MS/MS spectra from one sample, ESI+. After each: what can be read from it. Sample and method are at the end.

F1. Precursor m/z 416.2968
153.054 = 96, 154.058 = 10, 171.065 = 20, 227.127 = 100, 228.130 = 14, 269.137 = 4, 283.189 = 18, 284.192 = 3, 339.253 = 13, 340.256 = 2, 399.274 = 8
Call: Likely formula C22H38O6 ([M+NH4]+, ion C22H42NO6+). Retention time: 8.2 min.
Peak assignments: 153.054 C8H9O3+ | 171.065 C8H11O4+ | 227.127 C12H19O4+ | 283.189 C16H27O4+ | 339.253 C20H35O4+ (loss of C2H7NO2) | 399.274 C22H39O6+ (loss of NH3)

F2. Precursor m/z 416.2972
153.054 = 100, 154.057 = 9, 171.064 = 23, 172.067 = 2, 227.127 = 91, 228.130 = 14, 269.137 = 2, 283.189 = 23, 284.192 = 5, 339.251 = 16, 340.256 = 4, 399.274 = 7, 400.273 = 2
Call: Likely formula C22H38O6 ([M+NH4]+, ion C22H42NO6+). Retention time: 8.2 min.
Peak assignments: 153.054 C8H9O3+ | 171.064 C8H11O4+ | 227.127 C12H19O4+ | 283.189 C16H27O4+ | 339.251 C20H35O4+ (loss of C2H7NO2) | 399.274 C22H39O6+ (loss of NH3)

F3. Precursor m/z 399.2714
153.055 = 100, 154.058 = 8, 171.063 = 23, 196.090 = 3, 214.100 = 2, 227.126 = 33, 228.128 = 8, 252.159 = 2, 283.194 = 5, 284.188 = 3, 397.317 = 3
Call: Ion formula probably C22H39O6+. This ion alone may not settle the call. Retention time: 8.2 min.
Peak assignments: 153.055 C8H9O3+ | 171.063 C8H11O4+ | 227.126 C12H19O4+

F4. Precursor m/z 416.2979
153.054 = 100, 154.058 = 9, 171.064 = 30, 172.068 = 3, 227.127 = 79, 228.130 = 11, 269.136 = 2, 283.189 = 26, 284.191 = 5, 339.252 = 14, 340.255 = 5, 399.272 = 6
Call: Likely formula C22H38O6 ([M+NH4]+, ion C22H42NO6+). Retention time: 8.2 min.
Peak assignments: 153.054 C8H9O3+ | 171.064 C8H11O4+ | 227.127 C12H19O4+ | 283.189 C16H27O4+ | 339.252 C20H35O4+ (loss of C2H7NO2) | 399.272 C22H39O6+ (loss of NH3)

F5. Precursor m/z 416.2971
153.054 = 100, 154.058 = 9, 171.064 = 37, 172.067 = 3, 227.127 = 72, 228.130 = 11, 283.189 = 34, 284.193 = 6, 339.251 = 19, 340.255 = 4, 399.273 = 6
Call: Likely formula C22H38O6 ([M+NH4]+, ion C22H42NO6+). Retention time: 8.2 min.
Peak assignments: 153.054 C8H9O3+ | 171.064 C8H11O4+ | 227.127 C12H19O4+ | 283.189 C16H27O4+ | 339.251 C20H35O4+ (loss of C2H7NO2) | 399.273 C22H39O6+ (loss of NH3)

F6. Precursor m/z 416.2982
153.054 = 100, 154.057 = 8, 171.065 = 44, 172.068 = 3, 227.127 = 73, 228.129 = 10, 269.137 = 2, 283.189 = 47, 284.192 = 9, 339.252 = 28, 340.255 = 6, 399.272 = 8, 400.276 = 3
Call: Likely formula C22H38O6 ([M+NH4]+, ion C22H42NO6+). Retention time: 8.2 min.
Peak assignments: 153.054 C8H9O3+ | 171.065 C8H11O4+ | 227.127 C12H19O4+ | 283.189 C16H27O4+ | 339.252 C20H35O4+ (loss of C2H7NO2) | 399.272 C22H39O6+ (loss of NH3)

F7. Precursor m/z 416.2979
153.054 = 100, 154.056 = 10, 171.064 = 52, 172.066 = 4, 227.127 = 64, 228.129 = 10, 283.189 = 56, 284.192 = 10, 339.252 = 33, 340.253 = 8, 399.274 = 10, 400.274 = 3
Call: Likely formula C22H38O6 ([M+NH4]+, ion C22H42NO6+). Retention time: 8.2 min.
Peak assignments: 153.054 C8H9O3+ | 171.064 C8H11O4+ | 227.127 C12H19O4+ | 283.189 C16H27O4+ | 339.252 C20H35O4+ (loss of C2H7NO2) | 399.274 C22H39O6+ (loss of NH3)

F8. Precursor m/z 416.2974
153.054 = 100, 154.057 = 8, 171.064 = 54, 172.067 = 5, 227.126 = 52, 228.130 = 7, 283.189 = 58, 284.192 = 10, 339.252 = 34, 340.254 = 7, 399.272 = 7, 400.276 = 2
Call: Likely formula C22H38O6 ([M+NH4]+, ion C22H42NO6+). Retention time: 8.2 min.
Peak assignments: 153.054 C8H9O3+ | 171.064 C8H11O4+ | 227.126 C12H19O4+ | 283.189 C16H27O4+ | 339.252 C20H35O4+ (loss of C2H7NO2) | 399.272 C22H39O6+ (loss of NH3)

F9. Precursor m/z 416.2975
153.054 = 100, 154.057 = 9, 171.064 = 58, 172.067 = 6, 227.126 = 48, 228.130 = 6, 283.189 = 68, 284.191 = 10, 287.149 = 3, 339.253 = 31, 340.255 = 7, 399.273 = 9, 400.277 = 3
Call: Likely formula C22H38O6 ([M+NH4]+, ion C22H42NO6+). Retention time: 8.3 min.
Peak assignments: 153.054 C8H9O3+ | 171.064 C8H11O4+ | 227.126 C12H19O4+ | 283.189 C16H27O4+ | 339.253 C20H35O4+ (loss of C2H7NO2) | 399.273 C22H39O6+ (loss of NH3)

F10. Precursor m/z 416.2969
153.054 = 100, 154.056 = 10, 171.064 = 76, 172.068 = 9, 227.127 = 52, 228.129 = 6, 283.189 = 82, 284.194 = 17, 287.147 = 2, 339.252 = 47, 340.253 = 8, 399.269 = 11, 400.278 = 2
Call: Likely formula C22H38O6 ([M+NH4]+, ion C22H42NO6+). Retention time: 8.3 min.
Peak assignments: 153.054 C8H9O3+ | 171.064 C8H11O4+ | 227.127 C12H19O4+ | 283.189 C16H27O4+ | 339.252 C20H35O4+ (loss of C2H7NO2) | 399.269 C22H39O6+ (loss of NH3)

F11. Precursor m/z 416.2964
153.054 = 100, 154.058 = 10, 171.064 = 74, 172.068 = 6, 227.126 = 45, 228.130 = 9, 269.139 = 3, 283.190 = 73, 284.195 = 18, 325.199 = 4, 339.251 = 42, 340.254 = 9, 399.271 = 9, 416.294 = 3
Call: Likely formula C22H38O6 ([M+NH4]+, ion C22H42NO6+). Retention time: 8.3 min.
Peak assignments: 153.054 C8H9O3+ | 171.064 C8H11O4+ | 227.126 C12H19O4+ | 283.190 C16H27O4+ | 339.251 C20H35O4+ (loss of C2H7NO2) | 399.271 C22H39O6+ (loss of NH3)

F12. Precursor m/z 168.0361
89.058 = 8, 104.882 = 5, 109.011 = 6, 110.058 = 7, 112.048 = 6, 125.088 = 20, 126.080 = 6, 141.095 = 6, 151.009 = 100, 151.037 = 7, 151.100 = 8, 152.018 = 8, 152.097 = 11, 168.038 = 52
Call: Neutral losses: NH3 to 151.009. Fragments with one fitting formula: 89.058 C4H9O2+. Retention time: 8.3 min.

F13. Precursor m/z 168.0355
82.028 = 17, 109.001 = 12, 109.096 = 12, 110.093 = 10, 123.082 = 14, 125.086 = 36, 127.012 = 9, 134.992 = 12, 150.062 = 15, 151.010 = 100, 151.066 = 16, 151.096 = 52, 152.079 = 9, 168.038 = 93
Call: Neutral losses: NH3 to 151.010. Retention time: 8.3 min.

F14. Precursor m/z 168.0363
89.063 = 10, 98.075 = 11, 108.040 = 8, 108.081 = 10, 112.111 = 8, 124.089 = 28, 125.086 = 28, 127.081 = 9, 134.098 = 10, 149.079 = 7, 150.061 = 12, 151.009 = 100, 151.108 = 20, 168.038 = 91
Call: Neutral losses: NH3 to 151.009. Retention time: 8.3 min.

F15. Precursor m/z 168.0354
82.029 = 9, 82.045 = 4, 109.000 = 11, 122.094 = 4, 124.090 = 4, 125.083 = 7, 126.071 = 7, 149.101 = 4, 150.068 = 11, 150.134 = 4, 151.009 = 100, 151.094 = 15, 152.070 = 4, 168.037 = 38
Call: Neutral losses: NH3 to 151.009. Retention time: 8.3 min.

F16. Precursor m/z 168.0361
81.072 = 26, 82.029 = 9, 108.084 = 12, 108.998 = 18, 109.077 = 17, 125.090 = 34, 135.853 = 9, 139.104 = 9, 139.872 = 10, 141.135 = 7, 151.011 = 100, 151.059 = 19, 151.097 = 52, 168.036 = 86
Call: Neutral losses: NH3 to 151.011. Retention time: 8.4 min.

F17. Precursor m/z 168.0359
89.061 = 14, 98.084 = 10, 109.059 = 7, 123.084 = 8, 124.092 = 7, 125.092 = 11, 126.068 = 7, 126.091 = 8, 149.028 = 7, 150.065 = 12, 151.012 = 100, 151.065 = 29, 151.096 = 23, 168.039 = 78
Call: Fragments with one fitting formula: 89.061 C4H9O2+. Retention time: 8.4 min.

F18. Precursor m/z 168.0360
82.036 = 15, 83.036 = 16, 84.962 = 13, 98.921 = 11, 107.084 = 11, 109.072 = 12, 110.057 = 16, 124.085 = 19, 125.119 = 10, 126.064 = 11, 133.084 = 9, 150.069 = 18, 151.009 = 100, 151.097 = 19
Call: Neutral losses: NH3 to 151.009, C3H2O3 to 82.036. Retention time: 8.4 min.

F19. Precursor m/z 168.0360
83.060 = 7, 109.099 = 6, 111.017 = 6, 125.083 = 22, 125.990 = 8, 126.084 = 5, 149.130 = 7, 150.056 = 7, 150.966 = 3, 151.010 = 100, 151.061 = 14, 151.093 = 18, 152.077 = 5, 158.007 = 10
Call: Tentative formulas, best first: C4H7N3NaO3+ 0.09. Neutral losses: NH3 to 151.010. Retention time: 8.4 min.

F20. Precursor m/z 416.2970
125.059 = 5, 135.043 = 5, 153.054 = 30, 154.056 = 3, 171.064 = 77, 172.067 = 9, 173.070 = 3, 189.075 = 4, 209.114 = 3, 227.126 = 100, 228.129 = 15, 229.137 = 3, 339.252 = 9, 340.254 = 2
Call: The ion is C22H42NO6+. Likely class: Carboxylic acids and derivatives. This scan alone may not settle the call. Retention time: 8.4 min.
Peak assignments: 125.059 C7H9O2+ | 135.043 C8H7O2+ | 153.054 C8H9O3+ | 171.064 C8H11O4+ | 189.075 C8H13O5+ | 227.126 C12H19O4+ | 339.252 C20H35O4+ (loss of C2H7NO2)

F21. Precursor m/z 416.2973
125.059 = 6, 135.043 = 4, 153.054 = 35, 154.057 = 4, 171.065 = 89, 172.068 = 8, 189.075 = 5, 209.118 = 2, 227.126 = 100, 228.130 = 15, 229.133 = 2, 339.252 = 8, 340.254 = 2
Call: The ion is C22H42NO6+. Likely class: Carboxylic acids and derivatives. This scan alone may not settle the call. Retention time: 8.4 min.
Peak assignments: 125.059 C7H9O2+ | 153.054 C8H9O3+ | 171.065 C8H11O4+ | 189.075 C8H13O5+ | 227.126 C12H19O4+ | 339.252 C20H35O4+ (loss of C2H7NO2)

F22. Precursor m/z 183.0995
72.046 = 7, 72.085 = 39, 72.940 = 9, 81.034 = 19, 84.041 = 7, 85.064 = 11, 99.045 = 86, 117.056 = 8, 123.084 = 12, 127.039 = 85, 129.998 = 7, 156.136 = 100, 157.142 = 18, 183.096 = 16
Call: No confident match or formula. Retention time: 8.5 min.

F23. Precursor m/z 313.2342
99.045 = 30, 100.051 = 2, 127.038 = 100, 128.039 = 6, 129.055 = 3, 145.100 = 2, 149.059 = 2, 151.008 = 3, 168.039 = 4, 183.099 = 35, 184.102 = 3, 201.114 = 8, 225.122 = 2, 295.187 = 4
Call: Likely formula C18H32O4 ([M+H]+, ion C18H33O4+). Likely class: Fatty Acyls. Retention time: 8.6 min.
Peak assignments: 99.045 C5H7O2+ | 127.038 C6H7O3+ | 201.114 C10H17O4+

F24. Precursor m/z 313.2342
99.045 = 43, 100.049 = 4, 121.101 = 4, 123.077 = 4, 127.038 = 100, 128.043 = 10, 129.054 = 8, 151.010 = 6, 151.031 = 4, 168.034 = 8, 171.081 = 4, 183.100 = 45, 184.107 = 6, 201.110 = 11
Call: Likely formula C18H32O4 ([M+H]+, ion C18H33O4+). This scan alone may not settle the call. Retention time: 8.7 min.
Peak assignments: 99.045 C5H7O2+ | 121.101 C9H13+ | 127.038 C6H7O3+ | 129.054 C6H9O3+ | 183.100 C10H15O3+ | 201.110 C10H17O4+

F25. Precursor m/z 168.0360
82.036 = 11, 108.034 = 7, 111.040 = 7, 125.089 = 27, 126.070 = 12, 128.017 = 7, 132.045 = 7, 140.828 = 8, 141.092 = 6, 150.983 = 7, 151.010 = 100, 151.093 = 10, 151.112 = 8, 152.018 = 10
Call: Tentative formulas, best first: C4H7N3NaO3+ 0.09. Neutral losses: NH3 to 151.010, C3H2O3 to 82.036. Retention time: 8.7 min.

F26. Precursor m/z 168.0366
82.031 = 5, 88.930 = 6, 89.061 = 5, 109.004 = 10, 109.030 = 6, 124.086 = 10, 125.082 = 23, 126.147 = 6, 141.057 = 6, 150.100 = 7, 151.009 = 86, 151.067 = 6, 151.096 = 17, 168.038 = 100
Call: Neutral losses: NH3 to 151.009. Retention time: 8.7 min.

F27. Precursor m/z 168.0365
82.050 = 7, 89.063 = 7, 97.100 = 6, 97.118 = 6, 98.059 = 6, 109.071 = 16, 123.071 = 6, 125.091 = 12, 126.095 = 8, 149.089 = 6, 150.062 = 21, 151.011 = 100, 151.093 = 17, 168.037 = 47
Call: Neutral losses: NH3 to 151.011. Retention time: 8.7 min.

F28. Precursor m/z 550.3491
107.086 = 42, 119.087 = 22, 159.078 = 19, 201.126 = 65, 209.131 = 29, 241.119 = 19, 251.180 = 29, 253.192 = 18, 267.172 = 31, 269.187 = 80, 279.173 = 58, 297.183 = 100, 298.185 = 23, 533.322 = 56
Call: Tentative formulas, best first: C29H48N3O7+ 0.52; C27H53NO8P+ 0.18; C26H52N3O7S+ 0.09. Assuming C29H48N3O7+: assigned ions: 533.322 C29H45N2O7+, 251.180 C19H23+, 209.131 C16H17+, 201.126 C14H17O+, 159.078 C6H11N2O3+, 119.087 C9H11+, 107.086 C8H11+. Neutral losses: NH3 to 533.322. Retention time: 8.8 min.

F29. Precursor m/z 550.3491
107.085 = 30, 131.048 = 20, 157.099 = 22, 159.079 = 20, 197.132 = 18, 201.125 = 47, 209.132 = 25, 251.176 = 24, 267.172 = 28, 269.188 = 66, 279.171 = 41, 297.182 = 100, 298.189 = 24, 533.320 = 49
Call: Tentative formulas, best first: C29H48N3O7+ 0.53. Assuming C29H48N3O7+: fragments: 533.320 C29H45N2O7+, 251.176 C14H23N2O2+, 209.132 C16H17+, 197.132 C15H17+, 159.079 C11H11O+, 157.099 C12H13+, 131.048 C9H7O+, 107.085 C8H11+. Neutral losses: NH3 to 533.320. Retention time: 8.8 min.

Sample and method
Species: Euphorbia fiherenensis
Acquired on: Maxis II q-TOF
Preparation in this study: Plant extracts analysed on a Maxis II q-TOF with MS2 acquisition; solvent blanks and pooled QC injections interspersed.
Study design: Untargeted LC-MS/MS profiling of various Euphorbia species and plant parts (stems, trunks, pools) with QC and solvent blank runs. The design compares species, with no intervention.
Material: trunk
Study: Various plant parts
